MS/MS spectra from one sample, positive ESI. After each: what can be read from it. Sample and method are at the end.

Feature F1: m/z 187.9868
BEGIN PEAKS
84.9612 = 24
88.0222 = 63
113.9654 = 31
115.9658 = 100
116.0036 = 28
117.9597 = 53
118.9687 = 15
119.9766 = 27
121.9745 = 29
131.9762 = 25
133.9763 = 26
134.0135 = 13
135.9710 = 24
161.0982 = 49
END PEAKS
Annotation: Likely inorganic or metal-containing ion. RT = 0.1 min

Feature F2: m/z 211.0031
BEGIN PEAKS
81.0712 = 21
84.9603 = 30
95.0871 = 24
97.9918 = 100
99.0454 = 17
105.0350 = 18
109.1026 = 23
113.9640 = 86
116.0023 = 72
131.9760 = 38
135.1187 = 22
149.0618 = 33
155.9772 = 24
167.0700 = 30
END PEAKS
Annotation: Not annotated. RT = 0.1 min

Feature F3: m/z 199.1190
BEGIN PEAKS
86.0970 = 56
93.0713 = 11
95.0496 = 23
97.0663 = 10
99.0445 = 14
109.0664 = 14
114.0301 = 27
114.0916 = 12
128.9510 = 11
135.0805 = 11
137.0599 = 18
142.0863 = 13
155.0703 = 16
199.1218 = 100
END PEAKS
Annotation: Ranked ion formulas (unconfirmed): C8H15N4O2+, score 0.23. Fragments with one fitting formula: 155.0703 C8H11O3+, 142.0863 C7H12NO2+, 114.0916 C6H12NO+, 86.0970 C5H12N+. Commonly read as 86.0970 (leucine or isoleucine immonium), though other structures fit. RT = 0.6 min

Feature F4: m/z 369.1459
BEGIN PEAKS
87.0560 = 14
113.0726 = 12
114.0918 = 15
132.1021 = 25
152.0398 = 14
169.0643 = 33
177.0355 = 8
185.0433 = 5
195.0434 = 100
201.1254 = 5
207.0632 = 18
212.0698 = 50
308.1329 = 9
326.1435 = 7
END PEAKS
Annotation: Fragments with one fitting formula: 132.1021 C6H14NO2+, 114.0918 C6H12NO+, 87.0560 C3H7N2O+. RT = 0.7 min

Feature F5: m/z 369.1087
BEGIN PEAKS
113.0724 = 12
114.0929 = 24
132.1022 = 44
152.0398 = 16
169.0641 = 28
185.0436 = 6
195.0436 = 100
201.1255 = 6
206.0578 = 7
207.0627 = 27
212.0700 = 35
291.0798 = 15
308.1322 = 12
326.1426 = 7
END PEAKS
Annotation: Fragments with one fitting formula: 132.1022 C6H14NO2+. RT = 0.8 min

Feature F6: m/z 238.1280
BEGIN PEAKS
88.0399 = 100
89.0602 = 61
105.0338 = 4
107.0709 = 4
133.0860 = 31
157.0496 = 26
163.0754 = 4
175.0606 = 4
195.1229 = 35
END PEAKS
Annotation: Likely 2-[2-[2-(2-hydroxyethoxy)ethoxy]ethoxy]ethyl carbamate, NC(=O)OCCOCCOCCOCCO (C9H19NO6, [M+H]+). Likely class: Carboxylic acids and derivatives. RT = 0.8 min.
Fragment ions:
- 195.1229: C8H19O5+ loss of HNCO
- 175.0606: C7H11O5+ loss of C2H9NO
- 157.0496: C7H9O4+ loss of C2H11NO2
- 107.0709: C4H11O3+ loss of C5H9NO3
- 105.0338: C7H5O+ loss of C2H15NO5
- 89.0602: C4H9O2+ loss of C5H11NO4
- 88.0399: C3H6NO2+ loss of C6H14O4
Candidates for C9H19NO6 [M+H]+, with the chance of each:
- 2-[2-[2-(2-hydroxyethoxy)ethoxy]ethoxy]ethyl carbamate, NC(=O)OCCOCCOCCOCCO: 0.71
- other: 0.29

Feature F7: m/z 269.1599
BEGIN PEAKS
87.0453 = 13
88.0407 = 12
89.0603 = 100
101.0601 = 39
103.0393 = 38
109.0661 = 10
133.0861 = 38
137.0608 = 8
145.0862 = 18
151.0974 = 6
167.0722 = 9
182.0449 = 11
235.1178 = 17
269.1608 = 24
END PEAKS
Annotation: Likely formula C11H24O7 ([M+H]+, ion C11H25O7+). RT = 0.9 min.
Fragment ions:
- 269.1608: C11H25O7+ precursor
- 235.1178: C10H19O6+ loss of CH6O
- 151.0974: C6H15O4+ loss of C5H10O3
- 145.0862: C7H13O3+ loss of C4H12O4
- 137.0608: C8H9O2+ loss of C3H16O5
- 103.0393: C4H7O3+ loss of C7H18O4
- 101.0601: C5H9O2+ loss of C6H16O5
- 89.0603: C4H9O2+ loss of C7H16O5
Candidates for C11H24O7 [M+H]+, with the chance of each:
- OCCOCCOCCOCC(O)COCCO (in silico): 0.09
- 1,3-bis[2-(2-hydroxyethoxy)ethoxy]propan-2-ol, OCCOCCOCC(O)COCCOCCO: 0.07
- other: 0.84

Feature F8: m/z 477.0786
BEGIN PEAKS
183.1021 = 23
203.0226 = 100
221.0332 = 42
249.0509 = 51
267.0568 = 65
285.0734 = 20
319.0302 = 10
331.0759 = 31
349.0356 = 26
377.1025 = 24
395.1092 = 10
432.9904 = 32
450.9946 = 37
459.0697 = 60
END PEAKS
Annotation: Ranked ion formulas (unconfirmed): C17H19N4NaO9P+, score 0.14. Mass differences fit H2O to 459.0697. RT = 0.9 min

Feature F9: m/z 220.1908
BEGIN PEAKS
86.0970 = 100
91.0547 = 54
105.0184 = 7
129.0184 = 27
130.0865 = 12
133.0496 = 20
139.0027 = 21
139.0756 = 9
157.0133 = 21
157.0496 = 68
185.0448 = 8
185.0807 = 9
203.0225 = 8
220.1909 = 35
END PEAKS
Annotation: Composition C11H26NO3+; not identified further. A better scan would help confirm this. RT = 0.9 min

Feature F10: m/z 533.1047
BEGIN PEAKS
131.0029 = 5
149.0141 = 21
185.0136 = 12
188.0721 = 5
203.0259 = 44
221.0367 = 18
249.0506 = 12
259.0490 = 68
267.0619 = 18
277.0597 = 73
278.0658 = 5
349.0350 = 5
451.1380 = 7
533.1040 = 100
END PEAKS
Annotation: Ranked ion formulas (unconfirmed): C15H27N4O13P2+, score 0.32. RT = 1.0 min

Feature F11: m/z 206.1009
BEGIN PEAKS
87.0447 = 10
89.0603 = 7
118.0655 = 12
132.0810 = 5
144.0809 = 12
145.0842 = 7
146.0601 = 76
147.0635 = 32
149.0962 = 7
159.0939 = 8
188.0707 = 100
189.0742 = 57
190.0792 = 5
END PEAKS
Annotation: Likely Tryptophan, NC(Cc1c[nH]c2ccccc12)C(=O)O (C11H12N2O2, [M+H]+). What was isolated is the M+1 isotope of that ion. RT = 1.1 min

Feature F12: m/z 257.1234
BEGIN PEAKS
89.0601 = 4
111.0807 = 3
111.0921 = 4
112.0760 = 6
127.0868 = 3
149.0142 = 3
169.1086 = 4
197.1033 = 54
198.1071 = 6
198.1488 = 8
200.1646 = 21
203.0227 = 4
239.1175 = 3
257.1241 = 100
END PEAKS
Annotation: Mass differences fit C2H4O2 to 197.1033. Fragments with one fitting formula: 169.1086 C7H13N4O+, 127.0868 C6H11N2O+, 112.0760 C6H10NO+, 111.0921 C6H11N2+, 89.0601 C4H9O2+. RT = 1.2 min

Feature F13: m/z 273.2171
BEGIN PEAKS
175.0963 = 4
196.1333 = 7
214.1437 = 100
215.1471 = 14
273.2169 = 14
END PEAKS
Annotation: Ranked ion formulas (unconfirmed): C14H29N2O3+, score 0.51. The first would be C14H28N2O3 as [M+H]+. If C14H29N2O3+: fragments: 214.1437 C11H20NO3+, 196.1333 C11H18NO2+. Mass differences fit C3H9N to 214.1437. RT = 1.2 min

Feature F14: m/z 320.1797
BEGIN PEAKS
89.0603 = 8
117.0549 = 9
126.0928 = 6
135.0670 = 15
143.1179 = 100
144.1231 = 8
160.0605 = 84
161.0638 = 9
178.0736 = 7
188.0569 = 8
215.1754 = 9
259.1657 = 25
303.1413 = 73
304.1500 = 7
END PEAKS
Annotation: Fragments with one fitting formula: 143.1179 C7H15N2O+, 135.0670 C6H7N4+, 117.0549 C5H9O3+, 89.0603 C4H9O2+. RT = 1.4 min

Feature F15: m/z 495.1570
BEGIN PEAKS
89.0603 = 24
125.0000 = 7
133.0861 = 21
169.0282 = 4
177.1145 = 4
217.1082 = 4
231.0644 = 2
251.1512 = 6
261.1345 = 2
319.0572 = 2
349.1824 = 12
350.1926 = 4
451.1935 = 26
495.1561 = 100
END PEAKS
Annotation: Fragments with one fitting formula: 89.0603 C4H9O2+. Commonly read as 89.0603 (polyethylene glycol unit), though other structures fit. RT = 1.5 min

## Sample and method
Listed for the study as a whole: Homo sapiens, environmental samples
MS platform: Orbitrap (Q-Exactive)
Study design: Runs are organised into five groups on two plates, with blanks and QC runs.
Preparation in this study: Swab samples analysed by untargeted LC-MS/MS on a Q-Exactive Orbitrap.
Run details: material: swab
Accession: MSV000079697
